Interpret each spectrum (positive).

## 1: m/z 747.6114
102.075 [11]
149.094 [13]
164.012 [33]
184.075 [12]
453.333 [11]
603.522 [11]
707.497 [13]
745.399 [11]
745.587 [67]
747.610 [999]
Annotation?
Best ion formula, uncertain: C44H84NaO7+. This ion alone may not settle the call. RT 10.0 min.

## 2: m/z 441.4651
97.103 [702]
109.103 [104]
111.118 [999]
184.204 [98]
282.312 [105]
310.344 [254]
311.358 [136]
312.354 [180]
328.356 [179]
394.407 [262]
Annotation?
Best ion formula, uncertain: C29H61O2+. Some main peaks are unassigned, so the spectrum may be mixed. RT 10.0 min.

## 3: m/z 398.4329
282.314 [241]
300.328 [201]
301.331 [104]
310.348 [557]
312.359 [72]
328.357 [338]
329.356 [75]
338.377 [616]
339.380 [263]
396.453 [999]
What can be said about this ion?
Best ion formula, uncertain: C26H56NO+. A better scan would help confirm this. RT 10.0 min.

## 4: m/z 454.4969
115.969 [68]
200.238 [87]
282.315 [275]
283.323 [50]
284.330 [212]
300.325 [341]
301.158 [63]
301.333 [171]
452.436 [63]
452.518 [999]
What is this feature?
Best ion formula, uncertain: C30H64NO+. A better scan would help confirm this. RT 10.5 min.

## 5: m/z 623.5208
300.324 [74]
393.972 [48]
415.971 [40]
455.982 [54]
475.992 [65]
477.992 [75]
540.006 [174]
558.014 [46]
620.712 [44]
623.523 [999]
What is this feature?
Likely inorganic or metal-containing ion. A better scan would help confirm this. RT 10.5 min.

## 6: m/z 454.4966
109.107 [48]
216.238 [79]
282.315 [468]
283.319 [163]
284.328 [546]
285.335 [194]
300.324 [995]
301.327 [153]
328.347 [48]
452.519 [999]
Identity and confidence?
Best ion formula, uncertain: C30H64NO+. A better scan would help confirm this. RT 11.0 min.

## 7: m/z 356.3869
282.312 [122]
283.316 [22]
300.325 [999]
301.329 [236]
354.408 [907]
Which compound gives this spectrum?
Best ion formula, uncertain: C23H50NO+. May be an in-source fragment. RT 11.0 min.

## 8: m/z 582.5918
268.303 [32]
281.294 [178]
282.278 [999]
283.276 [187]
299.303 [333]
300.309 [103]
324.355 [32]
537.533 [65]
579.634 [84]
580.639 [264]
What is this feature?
Best ion formula, uncertain: C36H76N3O2+. A better scan would help confirm this. RT 10.4 min.

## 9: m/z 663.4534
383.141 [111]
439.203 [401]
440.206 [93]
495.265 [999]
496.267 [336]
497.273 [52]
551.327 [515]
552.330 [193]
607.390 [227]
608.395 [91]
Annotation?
Best ion formula, uncertain: C42H64O4P+. This ion alone may not settle the call. RT 10.2 min.

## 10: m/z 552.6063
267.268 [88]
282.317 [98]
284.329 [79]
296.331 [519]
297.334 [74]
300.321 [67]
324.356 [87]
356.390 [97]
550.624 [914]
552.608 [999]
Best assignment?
Peaks explained: 356.390 C23H50NO+, 282.317 C19H40N+, 267.268 C18H35O+. Best ion formula, uncertain: C37H78NO+. RT 11.2 min.

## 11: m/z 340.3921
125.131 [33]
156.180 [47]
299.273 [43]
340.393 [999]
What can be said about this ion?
Best ion formula, uncertain: C23H50N+. A better scan would help confirm this. RT 10.9 min.

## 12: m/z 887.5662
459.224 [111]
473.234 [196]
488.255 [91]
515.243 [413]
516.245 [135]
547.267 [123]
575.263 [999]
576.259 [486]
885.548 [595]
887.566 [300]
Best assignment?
Fragment formulas: 488.255 C29H34N3O4+, 459.224 C23H31N4O6+. Best ion formula, uncertain: C55H75N4O6+. RT 11.0 min.

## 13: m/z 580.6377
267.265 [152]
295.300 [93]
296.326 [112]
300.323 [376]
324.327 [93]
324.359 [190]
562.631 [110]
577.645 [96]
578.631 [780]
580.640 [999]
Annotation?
Mass differences fit H2O to 562.631. Peaks explained: 562.631 C39H80N+, 295.300 C20H39O+. Best ion formula, uncertain: C39H82NO+. Some main peaks are unassigned, so the spectrum may be mixed. RT 11.2 min.

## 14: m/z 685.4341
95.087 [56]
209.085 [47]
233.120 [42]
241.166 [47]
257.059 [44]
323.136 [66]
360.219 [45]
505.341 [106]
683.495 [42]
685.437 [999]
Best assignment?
Likely siloxane background ion. A better scan would help confirm this. RT 10.9 min.

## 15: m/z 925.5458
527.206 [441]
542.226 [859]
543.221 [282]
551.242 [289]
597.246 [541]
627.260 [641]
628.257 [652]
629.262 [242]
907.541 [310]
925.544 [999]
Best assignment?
Mass differences fit H2O to 907.541. RT 10.7 min.

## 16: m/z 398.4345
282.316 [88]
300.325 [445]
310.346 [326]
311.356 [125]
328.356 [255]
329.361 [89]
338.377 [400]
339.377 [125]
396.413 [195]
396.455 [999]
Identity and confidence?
Best ion formula, uncertain: C26H56NO+. A better scan would help confirm this. RT 10.0 min.

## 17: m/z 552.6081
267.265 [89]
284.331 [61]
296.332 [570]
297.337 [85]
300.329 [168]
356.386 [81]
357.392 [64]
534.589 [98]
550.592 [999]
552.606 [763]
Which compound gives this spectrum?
Tentative formulas, best first: C37H78NO+, score 0.69. The first would be C37H77NO as [M+H]+. Under C37H78NO+: fragments: 300.329 C19H42NO+, 296.332 C20H42N+, 284.331 C19H42N+. RT 11.3 min.

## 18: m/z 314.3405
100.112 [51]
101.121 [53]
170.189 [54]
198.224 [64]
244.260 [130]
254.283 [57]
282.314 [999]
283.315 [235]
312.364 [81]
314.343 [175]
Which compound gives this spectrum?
Best ion formula, uncertain: C20H44NO+. A better scan would help confirm this. RT 9.8 min.

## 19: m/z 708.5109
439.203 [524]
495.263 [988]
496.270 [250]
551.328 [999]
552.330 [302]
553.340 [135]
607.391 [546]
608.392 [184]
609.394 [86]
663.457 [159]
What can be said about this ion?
Mass differences fit C2H7N to 663.457. RT 9.9 min.

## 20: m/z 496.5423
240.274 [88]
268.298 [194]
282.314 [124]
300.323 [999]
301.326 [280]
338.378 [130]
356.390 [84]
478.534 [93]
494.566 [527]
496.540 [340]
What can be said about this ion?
Best ion formula, uncertain: C33H70NO+. A better scan would help confirm this. RT 11.2 min.

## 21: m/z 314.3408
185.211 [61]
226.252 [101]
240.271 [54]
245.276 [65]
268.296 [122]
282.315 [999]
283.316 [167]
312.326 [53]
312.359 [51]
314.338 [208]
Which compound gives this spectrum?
Best ion formula, uncertain: C20H44NO+. A better scan would help confirm this. RT 9.7 min.

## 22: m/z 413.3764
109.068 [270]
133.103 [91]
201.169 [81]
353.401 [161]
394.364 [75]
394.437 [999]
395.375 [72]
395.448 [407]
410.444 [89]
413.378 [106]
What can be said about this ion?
Best ion formula, uncertain: C29H49O+. A better scan would help confirm this. Some main peaks are unassigned, so the spectrum may be mixed. RT 9.8 min.

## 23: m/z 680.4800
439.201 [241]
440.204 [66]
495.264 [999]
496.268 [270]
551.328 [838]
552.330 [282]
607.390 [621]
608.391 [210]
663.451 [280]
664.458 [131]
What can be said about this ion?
Fragment formulas: 607.390 C38H56O4P+, 551.328 C34H48O4P+. Best ion formula, uncertain: C42H67NO4P+. Likely class: Organic phosphoric acids and derivatives. RT 10.2 min.

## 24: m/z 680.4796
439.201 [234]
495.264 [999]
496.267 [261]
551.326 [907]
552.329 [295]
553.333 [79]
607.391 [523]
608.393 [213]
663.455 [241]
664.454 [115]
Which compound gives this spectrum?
Mass differences fit NH3 to 663.455. Fragment formulas: 664.454 C41H63NO4P+, 663.455 C42H64O4P+, 607.391 C38H56O4P+. Best ion formula, uncertain: C42H67NO4P+. RT 10.2 min.

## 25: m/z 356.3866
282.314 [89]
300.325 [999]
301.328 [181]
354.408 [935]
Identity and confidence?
Mass differences fit C4H8 to 300.325. Best ion formula, uncertain: C23H50NO+. May be an in-source fragment. RT 11.0 min.

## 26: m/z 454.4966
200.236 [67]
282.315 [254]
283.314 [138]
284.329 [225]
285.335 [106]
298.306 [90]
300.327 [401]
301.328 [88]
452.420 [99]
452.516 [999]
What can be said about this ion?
Best ion formula, uncertain: C30H64NO+. A better scan would help confirm this. RT 10.5 min.

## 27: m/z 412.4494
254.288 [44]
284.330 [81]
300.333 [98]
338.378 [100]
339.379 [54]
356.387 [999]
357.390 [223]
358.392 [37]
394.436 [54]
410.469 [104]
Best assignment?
Best ion formula, uncertain: C27H58NO+. A better scan would help confirm this. RT 10.8 min.

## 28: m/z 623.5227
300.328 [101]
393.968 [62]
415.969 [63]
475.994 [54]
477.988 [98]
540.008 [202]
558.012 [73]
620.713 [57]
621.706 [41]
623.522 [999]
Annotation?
Likely inorganic or metal-containing ion. RT 10.4 min.

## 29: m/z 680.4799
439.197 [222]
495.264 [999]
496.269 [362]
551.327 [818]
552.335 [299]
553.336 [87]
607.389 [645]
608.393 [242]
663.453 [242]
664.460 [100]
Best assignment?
Ion formula C42H67NO4P+; adduct and structure open. A better scan would help confirm this. RT 10.3 min.

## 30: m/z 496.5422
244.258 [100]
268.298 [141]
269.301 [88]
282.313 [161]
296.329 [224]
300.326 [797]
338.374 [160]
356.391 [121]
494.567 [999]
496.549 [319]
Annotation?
Best ion formula, uncertain: C33H70NO+. A better scan would help confirm this. RT 11.1 min.

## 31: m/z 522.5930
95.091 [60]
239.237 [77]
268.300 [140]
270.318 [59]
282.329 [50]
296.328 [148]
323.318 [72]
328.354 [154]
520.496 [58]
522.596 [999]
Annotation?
Ion formula C36H76N+; adduct and structure open. A better scan would help confirm this. RT 11.1 min.

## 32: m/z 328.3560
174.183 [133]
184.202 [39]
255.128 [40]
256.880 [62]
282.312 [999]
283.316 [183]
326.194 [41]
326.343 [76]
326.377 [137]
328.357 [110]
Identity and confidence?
Ion formula C21H46NO+; adduct and structure open. A better scan would help confirm this. Some main peaks are unassigned, so the spectrum may be mixed. RT 10.1 min.

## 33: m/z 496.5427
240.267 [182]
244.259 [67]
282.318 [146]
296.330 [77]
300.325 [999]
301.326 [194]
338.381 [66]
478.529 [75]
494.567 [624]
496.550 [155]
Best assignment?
Best ion formula, uncertain: C33H70NO+. A better scan would help confirm this. RT 11.2 min.

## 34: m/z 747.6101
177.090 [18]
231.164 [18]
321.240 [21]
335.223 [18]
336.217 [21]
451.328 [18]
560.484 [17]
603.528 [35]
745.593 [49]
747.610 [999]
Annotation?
Best ion formula, uncertain: C44H84NaO7+. This ion alone may not settle the call. RT 10.1 min.

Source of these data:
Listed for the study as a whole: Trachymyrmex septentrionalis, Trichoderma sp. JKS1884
Mass spectrometer: maXis
Sample metadata: material: fungus garden; time: day 4; extract: dichloromethane:methanol 2:1; treatment: untreated (dry)
Title: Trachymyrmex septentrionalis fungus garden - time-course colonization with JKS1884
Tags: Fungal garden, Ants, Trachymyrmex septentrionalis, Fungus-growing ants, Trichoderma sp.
